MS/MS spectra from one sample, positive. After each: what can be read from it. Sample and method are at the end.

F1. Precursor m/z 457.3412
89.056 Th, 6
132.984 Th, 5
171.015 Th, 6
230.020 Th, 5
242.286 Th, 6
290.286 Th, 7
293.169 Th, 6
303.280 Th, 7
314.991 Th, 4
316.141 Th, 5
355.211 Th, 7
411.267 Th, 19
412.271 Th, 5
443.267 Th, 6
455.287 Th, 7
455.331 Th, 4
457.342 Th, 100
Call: Tentative composition C28H45N2O3+. This scan alone may not settle the call. Observed at 10.1 min.

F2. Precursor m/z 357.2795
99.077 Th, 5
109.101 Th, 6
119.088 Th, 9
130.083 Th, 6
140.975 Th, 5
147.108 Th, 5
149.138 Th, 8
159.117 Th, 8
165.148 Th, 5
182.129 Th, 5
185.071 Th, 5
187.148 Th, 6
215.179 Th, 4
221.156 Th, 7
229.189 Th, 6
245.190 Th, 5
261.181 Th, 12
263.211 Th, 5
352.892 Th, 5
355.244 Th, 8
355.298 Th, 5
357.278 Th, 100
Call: The ion is C24H37O2+. This scan alone may not settle the call. Observed at 10.3 min.

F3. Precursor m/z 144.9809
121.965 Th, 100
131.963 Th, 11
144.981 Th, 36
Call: Tentative composition C2H7ClO3P+. This scan alone may not settle the call. Much of the strong signal is not assigned to this ion. Observed at 10.0 min.

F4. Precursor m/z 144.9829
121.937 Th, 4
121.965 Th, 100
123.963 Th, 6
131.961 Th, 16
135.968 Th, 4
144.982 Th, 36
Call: Reads as inorganic or metal-containing ion. Observed at 10.4 min.

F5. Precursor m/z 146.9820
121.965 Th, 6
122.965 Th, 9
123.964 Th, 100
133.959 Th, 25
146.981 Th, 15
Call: Reads as inorganic or metal-containing ion. Observed at 10.0 min.

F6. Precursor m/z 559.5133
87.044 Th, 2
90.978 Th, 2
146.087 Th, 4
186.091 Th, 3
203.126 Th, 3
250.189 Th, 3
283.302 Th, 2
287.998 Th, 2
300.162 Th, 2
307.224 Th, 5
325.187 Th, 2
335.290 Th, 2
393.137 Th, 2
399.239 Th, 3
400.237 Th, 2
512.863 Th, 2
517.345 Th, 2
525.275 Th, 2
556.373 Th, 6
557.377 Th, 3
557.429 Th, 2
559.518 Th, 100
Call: Tentative composition C34H68N2NaO2+. This ion alone may not settle the call. Observed at 10.4 min.

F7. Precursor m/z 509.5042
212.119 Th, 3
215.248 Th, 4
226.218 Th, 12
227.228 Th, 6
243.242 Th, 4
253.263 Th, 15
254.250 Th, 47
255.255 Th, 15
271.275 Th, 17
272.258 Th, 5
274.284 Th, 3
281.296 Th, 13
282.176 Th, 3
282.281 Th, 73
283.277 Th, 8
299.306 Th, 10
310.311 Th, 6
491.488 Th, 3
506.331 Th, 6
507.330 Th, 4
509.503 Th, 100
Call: Tentative composition C32H65N2O2+. This scan alone may not settle the call. Observed at 9.7 min.

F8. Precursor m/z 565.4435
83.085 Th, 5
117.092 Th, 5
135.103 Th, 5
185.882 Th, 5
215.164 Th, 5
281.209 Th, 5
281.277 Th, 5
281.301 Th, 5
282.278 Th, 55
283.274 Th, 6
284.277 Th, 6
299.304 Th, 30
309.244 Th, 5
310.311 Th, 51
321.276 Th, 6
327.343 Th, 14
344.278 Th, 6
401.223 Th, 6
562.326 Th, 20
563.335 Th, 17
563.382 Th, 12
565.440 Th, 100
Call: Tentative composition C32H62NaO6+. This ion alone may not settle the call. Observed at 9.8 min.

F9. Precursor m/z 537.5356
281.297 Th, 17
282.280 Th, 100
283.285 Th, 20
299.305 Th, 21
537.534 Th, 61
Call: Assigned ions: 299.305 C18H39N2O+, 282.280 C18H36NO+. Tentatively N-[2-(hexadecanoylamino)ethyl]hexadecanamide, CCCCCCCCCCCCCCCC(=O)NCCNC(=O)CCCCCCCCCCCCCCC or a related isomer (C34H68N2O2, [M+H]+). Observed at 10.4 min.
Ranked candidates for C34H68N2O2 [M+H]+: 68% N-[2-(hexadecanoylamino)ethyl]hexadecanamide, CCCCCCCCCCCCCCCC(=O)NCCNC(=O)CCCCCCCCCCCCCCC | 32% not listed

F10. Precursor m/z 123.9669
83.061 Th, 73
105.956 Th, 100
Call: Reads as inorganic or metal-containing ion. This scan alone may not settle the call. Observed at 10.4 min.

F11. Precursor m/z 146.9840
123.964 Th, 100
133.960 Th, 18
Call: Reads as inorganic or metal-containing ion. Observed at 10.1 min.

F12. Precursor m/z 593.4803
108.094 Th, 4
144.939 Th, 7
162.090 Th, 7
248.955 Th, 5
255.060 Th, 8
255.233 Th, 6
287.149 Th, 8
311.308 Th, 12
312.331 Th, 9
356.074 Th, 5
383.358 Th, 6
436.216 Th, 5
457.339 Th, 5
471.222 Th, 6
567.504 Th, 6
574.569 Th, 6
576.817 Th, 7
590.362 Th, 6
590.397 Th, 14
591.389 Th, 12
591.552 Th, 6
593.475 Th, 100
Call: Tentative composition C36H65O6+. This scan alone may not settle the call. Observed at 10.2 min.

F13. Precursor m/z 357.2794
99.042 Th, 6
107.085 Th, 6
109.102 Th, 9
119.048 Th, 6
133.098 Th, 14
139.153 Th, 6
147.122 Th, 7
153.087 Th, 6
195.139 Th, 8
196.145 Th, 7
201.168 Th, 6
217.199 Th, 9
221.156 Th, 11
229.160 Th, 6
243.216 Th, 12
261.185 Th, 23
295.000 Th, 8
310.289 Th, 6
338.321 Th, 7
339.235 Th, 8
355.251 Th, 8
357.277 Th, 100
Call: Peaks explained: 261.185 C17H25O2+, 119.048 C8H7O+, 109.102 C8H13+, 107.085 C8H11+. Tentative composition C24H37O2+. Observed at 9.7 min.

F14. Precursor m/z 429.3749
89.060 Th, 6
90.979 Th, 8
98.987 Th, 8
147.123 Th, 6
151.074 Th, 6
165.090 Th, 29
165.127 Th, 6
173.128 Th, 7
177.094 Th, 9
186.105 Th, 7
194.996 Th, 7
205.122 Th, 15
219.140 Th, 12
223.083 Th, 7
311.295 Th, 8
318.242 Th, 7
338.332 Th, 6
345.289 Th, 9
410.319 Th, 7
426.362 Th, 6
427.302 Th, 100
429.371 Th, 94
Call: Tentative composition C29H49O2+. This scan alone may not settle the call. Observed at 9.7 min.

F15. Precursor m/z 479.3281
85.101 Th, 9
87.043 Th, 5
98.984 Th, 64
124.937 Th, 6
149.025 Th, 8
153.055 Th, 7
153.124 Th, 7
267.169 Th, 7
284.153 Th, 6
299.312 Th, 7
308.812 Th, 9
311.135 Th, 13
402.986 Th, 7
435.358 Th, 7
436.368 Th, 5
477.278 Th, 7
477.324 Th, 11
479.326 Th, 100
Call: Fragments with one fitting formula: 87.043 C4H7O2+, 85.101 C6H13+. Observed at 10.0 min.

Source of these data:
Organism: Homo sapiens
Acquired on: maXis impact HD
Study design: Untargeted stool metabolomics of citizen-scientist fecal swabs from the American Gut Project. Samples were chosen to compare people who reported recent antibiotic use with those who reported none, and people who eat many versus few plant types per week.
Sample: extract: 90% ethanol-water; material: stool (fecal swab); method: reverse-phase C18 LC-MS, maXis Impact HD qTOF
Dataset: American Gut Phase 1 - Metabolomics
Accession: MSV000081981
